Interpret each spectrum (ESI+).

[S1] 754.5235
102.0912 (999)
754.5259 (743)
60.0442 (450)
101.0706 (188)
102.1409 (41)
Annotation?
Low-mass fragments fit 101.0706 C4H9N2O+, 60.0442 C2H6NO+. tR 404 s.

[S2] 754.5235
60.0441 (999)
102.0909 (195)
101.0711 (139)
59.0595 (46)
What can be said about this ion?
Low-mass fragments fit 101.0711 C4H9N2O+, 60.0441 C2H6NO+. tR 404 s.

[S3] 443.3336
443.3361 (999) "C23H48NaO6+ (precursor)"
259.1128 (142) "C10H20NaO6+"
261.1303 (104) "C10H22NaO6+"
347.3440 (25)
130.9993 (20)
308.1516 (16)
259.1487 (15)
259.1956 (7)
What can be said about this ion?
Tentative composition C23H48NaO6+. A better scan would help confirm this. tR 405 s.
Candidates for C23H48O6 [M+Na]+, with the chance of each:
  2-[2-[2-[2-(2-tridecoxyethoxy)ethoxy]ethoxy]ethoxy]ethanol, CCCCCCCCCCCCCOCCOCCOCCOCCOCCO, p=19%
  CC(C)CCCCCCCCCCOCCOCCOCCOCCOCCO, p=4%
  not listed, p=77%

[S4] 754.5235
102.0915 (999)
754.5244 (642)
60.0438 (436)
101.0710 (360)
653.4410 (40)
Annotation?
Low-mass fragments fit 101.0710 C4H9N2O+, 60.0438 C2H6NO+. tR 405 s.

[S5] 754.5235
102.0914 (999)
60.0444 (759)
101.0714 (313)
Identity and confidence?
Low-mass fragments fit 101.0714 C4H9N2O+, 60.0444 C2H6NO+. tR 405 s.

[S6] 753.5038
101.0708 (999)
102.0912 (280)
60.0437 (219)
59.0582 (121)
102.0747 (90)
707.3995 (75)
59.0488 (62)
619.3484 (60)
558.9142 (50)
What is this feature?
Low-mass fragments fit 101.0708 C4H9N2O+, 60.0437 C2H6NO+, 59.0488 C3H7O+. tR 406 s.

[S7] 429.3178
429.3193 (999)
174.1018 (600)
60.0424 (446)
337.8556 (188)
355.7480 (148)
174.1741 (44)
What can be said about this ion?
Tentative composition C22H46NaO6+. A better scan would help confirm this. tR 414 s.

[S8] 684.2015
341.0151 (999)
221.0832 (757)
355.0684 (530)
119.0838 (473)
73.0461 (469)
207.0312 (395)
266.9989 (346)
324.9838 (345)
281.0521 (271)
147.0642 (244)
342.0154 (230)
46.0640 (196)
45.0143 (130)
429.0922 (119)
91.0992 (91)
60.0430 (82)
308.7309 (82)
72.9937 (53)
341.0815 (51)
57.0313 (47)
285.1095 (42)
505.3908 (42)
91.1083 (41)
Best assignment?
Low-mass fragments fit 60.0430 C2H6NO+, 46.0640 C2H8N+. tR 415 s.

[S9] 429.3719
165.0905 (999) "C10H13O2+"
71.0860 (568) "C5H11+"
95.0857 (361) "C7H11+"
125.0967 (344) "C8H13O+"
67.0540 (282) "C5H7+"
191.1404 (236)
176.0831 (203) "C11H12O2+•"
43.0540 (202) "C3H7+"
190.0958 (202)
159.1165 (133) "C12H15+"
139.0769 (106)
83.0490 (99) "C5H7O+"
191.1087 (80)
315.9768 (72)
175.1880 (70)
125.1148 (70)
57.0696 (68) "C4H9+"
65.0364 (45)
135.0809 (42) "C9H11O+"
Best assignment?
Tentative composition C29H49O2+. tR 418 s.

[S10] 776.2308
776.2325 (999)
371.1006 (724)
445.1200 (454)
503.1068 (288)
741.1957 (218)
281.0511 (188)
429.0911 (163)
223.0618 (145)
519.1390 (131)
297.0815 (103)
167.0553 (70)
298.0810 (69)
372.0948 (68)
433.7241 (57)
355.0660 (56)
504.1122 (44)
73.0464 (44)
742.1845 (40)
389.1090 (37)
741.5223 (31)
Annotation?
Reads as siloxane background ion. tR 418 s.

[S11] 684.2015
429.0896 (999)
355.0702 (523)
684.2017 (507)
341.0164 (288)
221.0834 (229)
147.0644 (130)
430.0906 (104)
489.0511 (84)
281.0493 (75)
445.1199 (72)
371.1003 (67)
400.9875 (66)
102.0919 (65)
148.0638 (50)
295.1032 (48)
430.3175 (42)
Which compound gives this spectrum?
Reads as siloxane background ion. tR 420 s.

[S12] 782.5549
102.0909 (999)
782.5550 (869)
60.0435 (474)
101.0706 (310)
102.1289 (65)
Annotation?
Low-mass fragments fit 101.0706 C4H9N2O+, 60.0435 C2H6NO+. tR 420 s.

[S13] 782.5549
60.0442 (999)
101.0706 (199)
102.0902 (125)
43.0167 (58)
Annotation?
Low-mass fragments fit 101.0706 C4H9N2O+, 60.0442 C2H6NO+, 43.0167 C2H3O+. tR 421 s.

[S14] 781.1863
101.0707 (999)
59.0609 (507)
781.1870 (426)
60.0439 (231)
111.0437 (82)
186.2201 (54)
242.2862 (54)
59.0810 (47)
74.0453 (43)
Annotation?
Low-mass fragments fit 101.0707 C4H9N2O+, 60.0439 C2H6NO+, 59.0609 C2H7N2+. tR 421 s.

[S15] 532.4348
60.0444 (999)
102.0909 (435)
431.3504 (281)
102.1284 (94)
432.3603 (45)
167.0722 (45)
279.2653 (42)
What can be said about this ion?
Low-mass fragments fit 102.1284 C6H16N+, 60.0444 C2H6NO+. tR 421 s.

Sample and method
Sample origin: Thapsia garganica
Preparation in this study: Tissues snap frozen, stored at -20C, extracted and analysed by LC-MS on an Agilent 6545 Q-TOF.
Data set: Thapsia Chemical Defense
